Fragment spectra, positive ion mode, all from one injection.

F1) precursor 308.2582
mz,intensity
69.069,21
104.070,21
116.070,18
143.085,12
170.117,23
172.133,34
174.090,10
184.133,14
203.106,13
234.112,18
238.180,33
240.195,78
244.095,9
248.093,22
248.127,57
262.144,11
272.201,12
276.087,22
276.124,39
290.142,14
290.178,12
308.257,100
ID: Best ion formula, uncertain: C19H34NO2+. Confidence 0.85. Observed at 6.1 min.
Peaks: 69.069 C5H9+; 104.070 C4H10NO2+; 116.070 C5H10NO2+; 143.085 C11H11+; 170.117 C9H16NO2+; 172.133 C9H18NO2+; 184.133 C10H18NO2+; 238.180 C14H24NO2+ loss of C5H10; 240.195 C14H26NO2+ loss of C5H8; 308.257 C19H34NO2+ precursor

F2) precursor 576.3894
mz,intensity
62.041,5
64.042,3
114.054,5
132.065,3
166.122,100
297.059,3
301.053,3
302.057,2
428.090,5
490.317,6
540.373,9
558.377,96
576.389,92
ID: Best ion formula, uncertain: C33H54NO7+. Confidence 0.76. Observed at 6.1 min.
Peaks: 114.054 C5H8NO2+; 166.122 C10H16NO+; 558.377 C33H52NO6+ loss of H2O; 576.389 C33H54NO7+ precursor

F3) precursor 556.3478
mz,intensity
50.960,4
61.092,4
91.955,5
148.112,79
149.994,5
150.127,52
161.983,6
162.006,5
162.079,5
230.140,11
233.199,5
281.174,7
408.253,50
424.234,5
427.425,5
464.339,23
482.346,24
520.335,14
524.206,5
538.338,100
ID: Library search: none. No formula scored well. Neutral losses: C2H2O3 to 482.346. By mass alone: 150.127 C10H16N+, 148.112 C10H14N+. Observed at 6.2 min.

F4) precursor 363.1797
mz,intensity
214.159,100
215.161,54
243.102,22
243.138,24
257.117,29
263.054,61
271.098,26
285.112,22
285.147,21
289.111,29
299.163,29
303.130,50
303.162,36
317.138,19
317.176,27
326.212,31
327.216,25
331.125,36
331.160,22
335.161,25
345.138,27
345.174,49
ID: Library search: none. No formula scored well. Neutral losses: CH2O2 + H2O to 299.163. Observed at 6.2 min.

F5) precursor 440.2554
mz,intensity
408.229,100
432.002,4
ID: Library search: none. Formula candidates: C23H39NO5P+ (score 0.55, explains 56%). Top candidate: [M+H]+ of C23H38NO5P. Neutral losses: CH4O to 408.229. Observed at 6.3 min.

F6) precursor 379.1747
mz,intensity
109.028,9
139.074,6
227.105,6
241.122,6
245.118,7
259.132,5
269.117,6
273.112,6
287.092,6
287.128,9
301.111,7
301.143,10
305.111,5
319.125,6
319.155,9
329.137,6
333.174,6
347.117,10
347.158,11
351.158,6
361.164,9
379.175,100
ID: Ion C20H27O7+, likely [M+H]+ of C20H26O7; structure open. Confidence 0.75. Observed at 6.4 min.
Peaks: 109.028 C6H5O2+; 139.074 C8H11O2+; 227.105 C15H15O2+; 241.122 C16H17O2+; 259.132 C16H19O3+; 269.117 C17H17O3+; 273.112 C16H17O4+; 301.143 C18H21O4+ loss of C2H6O3; 329.137 C19H21O5+ loss of CH6O2; 361.164 C20H25O6+ loss of H2O; 379.175 C20H27O7+ precursor

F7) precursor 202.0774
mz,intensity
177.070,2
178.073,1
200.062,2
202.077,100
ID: Probably not a sample metabolite as such: calcium adduct ion, CaC10H14N2+. Confidence 0.77. Observed at 6.5 min.

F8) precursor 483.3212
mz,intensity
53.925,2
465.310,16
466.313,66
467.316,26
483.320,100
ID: Best ion formula, uncertain: C29H43N2O4+. Observed at 6.5 min.

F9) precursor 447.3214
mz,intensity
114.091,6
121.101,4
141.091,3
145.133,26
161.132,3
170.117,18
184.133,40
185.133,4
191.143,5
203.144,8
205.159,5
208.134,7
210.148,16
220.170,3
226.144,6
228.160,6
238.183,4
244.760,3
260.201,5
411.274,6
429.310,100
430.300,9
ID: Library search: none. No formula scored well. Neutral losses: H2O to 429.310. By mass alone: 170.117 C9H16NO2+, 145.133 C7H17N2O+, 114.091 C6H12NO+. Observed at 6.5 min.

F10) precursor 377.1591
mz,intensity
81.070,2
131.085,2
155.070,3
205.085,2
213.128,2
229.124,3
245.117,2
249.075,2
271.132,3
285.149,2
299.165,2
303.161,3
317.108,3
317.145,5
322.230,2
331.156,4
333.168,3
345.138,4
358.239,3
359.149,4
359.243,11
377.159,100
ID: Best ion formula, uncertain: C20H25O7+. Observed at 6.6 min.

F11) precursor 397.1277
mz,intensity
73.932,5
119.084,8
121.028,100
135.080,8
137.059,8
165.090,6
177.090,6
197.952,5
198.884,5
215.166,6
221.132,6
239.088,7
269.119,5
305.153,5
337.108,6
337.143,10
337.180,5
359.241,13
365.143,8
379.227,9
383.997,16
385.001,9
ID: Best ion formula, uncertain: C22H21O7+. Confidence 0.84. Observed at 6.6 min.
Peaks: 119.084 C9H11+; 121.028 C7H5O2+; 135.080 C9H11O+; 137.059 C8H9O2+; 165.090 C10H13O2+; 177.090 C11H13O2+; 221.132 C17H17+

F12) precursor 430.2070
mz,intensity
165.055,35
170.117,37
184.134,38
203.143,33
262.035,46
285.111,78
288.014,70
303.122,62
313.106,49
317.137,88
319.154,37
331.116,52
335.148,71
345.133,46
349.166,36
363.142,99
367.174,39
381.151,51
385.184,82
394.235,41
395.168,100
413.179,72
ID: Best ion formula, uncertain: C20H32NO9+. Confidence 0.79. Observed at 6.6 min.
Peaks: 170.117 C9H16NO2+; 285.111 C17H17O4+; 303.122 C17H19O5+; 313.106 C18H17O5+; 317.137 C18H21O5+; 319.154 C18H23O5+; 331.116 C18H19O6+ loss of C2H13NO3; 335.148 C18H23O6+ loss of C2H9NO3; 345.133 C19H21O6+ loss of CH11NO3; 363.142 C19H23O7+ loss of CH9NO2; 367.174 C19H27O7+ loss of CH5NO2; 381.151 C19H25O8+ loss of CH7NO; 385.184 C19H29O8+ loss of CH3NO; 395.168 C20H27O8+ loss of H2O + NH3; 413.179 C20H29O9+ loss of NH3

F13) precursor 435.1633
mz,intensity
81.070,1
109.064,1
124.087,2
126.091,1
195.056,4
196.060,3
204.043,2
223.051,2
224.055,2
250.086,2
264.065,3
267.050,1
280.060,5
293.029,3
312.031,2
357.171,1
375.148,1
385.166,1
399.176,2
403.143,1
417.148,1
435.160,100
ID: Best ion formula, uncertain: C20H28NaO9+. Another ion of the same compound would help confirm this. Observed at 6.7 min.

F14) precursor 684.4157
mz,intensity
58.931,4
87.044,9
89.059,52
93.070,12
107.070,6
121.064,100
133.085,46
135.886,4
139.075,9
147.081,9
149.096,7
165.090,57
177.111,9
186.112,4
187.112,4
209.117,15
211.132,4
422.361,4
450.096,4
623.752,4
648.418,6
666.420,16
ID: Tentatively OCCOCCOCCOCCOCCOCCOCCOCCOCCOCCOCCOCCOCCOc1ccccc1 (C32H58O14, [M+NH4]+). Confidence 0.58. Observed at 6.7 min.
Candidates for C32H58O14 [M+NH4]+, with the chance of each: 0.58 OCCOCCOCCOCCOCCOCCOCCOCCOCCOCCOCCOCCOCCOc1ccccc1; 0.42 other
Peaks: 87.044 C4H7O2+; 89.059 C4H9O2+; 93.070 C7H9+; 107.070 C4H11O3+; 121.064 C8H9O+; 133.085 C6H13O3+; 139.075 C8H11O2+; 147.081 C10H11O+; 149.096 C10H13O+; 165.090 C10H13O2+; 177.111 C8H17O4+; 186.112 C9H16NO3+; 187.112 C13H15O+; 209.117 C12H17O3+

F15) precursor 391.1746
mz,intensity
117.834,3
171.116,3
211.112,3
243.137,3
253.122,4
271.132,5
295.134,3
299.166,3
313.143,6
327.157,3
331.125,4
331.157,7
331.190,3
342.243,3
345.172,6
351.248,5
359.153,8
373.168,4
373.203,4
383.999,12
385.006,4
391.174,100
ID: Ion C21H27O7+, likely [M+H]+ of C21H26O7; structure open. Observed at 6.7 min.

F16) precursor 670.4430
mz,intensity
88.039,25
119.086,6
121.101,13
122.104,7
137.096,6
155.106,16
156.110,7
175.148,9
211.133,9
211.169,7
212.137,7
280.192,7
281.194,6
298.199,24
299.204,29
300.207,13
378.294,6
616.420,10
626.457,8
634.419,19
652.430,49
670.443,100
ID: Best ion formula, uncertain: C36H62NO10+. What was isolated is the M+2 isotope of that ion. Observed at 6.7 min.

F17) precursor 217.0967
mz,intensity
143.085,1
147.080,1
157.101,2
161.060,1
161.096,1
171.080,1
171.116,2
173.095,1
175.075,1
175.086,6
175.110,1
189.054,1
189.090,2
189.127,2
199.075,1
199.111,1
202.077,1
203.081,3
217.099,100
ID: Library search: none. Formula candidates: C12H13N2O2+ (score 0.86, explains 64%). Assuming C12H13N2O2+: fragment formulas: 203.081 C11H11N2O2+, 175.086 C10H11N2O+, 175.075 C11H11O2+, 161.096 C11H13O+, 161.060 C10H9O2+, 147.080 C10H11O+, 143.085 C11H11+. Neutral losses: C2H2O to 175.086. Observed at 6.8 min.

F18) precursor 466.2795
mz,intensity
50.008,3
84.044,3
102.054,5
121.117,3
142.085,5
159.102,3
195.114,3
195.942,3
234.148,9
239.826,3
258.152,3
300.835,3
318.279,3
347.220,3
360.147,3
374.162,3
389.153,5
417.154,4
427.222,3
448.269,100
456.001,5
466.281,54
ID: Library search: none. Formula candidates: C25H40NO7+ (score 0.91, explains 49%). Top candidate: [M+H]+ of C25H39NO7. Assuming C25H40NO7+: fragments: 448.269 C25H38NO6+, 234.148 C14H20NO2+, 142.085 C7H12NO2+, 102.054 C4H8NO2+. Neutral losses: H2O to 448.269. Observed at 6.8 min.

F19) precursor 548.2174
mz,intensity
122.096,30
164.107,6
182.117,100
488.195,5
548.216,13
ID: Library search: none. Formula candidates: C20H38NO16+ (score 0.66, explains 100%); C24H40NO9P2+ (score 0.23, explains 100%). Assuming C20H38NO16+: main product ions: 488.195 C18H34NO14+, 182.117 C10H16NO2+, 164.107 C10H14NO+, 122.096 C8H12N+. Observed at 6.8 min.

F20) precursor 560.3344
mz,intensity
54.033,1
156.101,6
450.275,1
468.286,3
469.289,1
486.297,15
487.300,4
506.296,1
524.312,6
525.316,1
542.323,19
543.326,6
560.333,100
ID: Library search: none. Formula candidates: C30H46N3O7+ (score 0.08, explains 100%). Neutral losses: H2O to 542.323, 2 H2O to 524.312. By mass alone: 156.101 C8H14NO2+. Observed at 6.9 min.

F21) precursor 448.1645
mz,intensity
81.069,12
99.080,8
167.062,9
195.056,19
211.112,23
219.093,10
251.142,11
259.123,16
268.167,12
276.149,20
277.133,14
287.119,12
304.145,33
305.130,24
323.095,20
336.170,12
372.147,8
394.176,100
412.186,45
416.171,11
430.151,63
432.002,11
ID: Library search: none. No formula scored well. Neutral losses: H2O to 430.151, HCl to 412.186. By mass alone: 81.069 C6H9+. Observed at 6.9 min.

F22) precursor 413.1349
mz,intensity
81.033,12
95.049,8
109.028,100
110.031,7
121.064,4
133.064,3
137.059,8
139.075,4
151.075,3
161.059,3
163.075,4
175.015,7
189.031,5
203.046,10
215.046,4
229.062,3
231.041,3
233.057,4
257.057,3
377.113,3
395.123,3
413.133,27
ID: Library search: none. Formula candidates: C19H26O8P+ (score 0.63, explains 95%). Top candidate: [M+H]+ of C19H25O8P. Assuming C19H26O8P+: fragments: 215.046 C9H12O4P+, 203.046 C8H12O4P+, 189.031 C7H10O4P+, 175.015 C6H8O4P+, 163.075 C10H11O2+, 137.059 C8H9O2+, 109.028 C6H5O2+, 95.049 C6H7O+, 81.033 C5H5O+. Observed at 6.9 min.

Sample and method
Source given for the study: environmental samples
Instrument: LTQ Orbitrap Elite
Preparation in this study: Seawater dissolved organic matter extracted by PPL solid-phase extraction; DDA LC-MS/MS in positive mode on an LTQ Orbitrap Elite.
Setting: coastal pier, diel sampling
Material: seawater dissolved organic matter
Extract: PPL solid-phase extraction
Method: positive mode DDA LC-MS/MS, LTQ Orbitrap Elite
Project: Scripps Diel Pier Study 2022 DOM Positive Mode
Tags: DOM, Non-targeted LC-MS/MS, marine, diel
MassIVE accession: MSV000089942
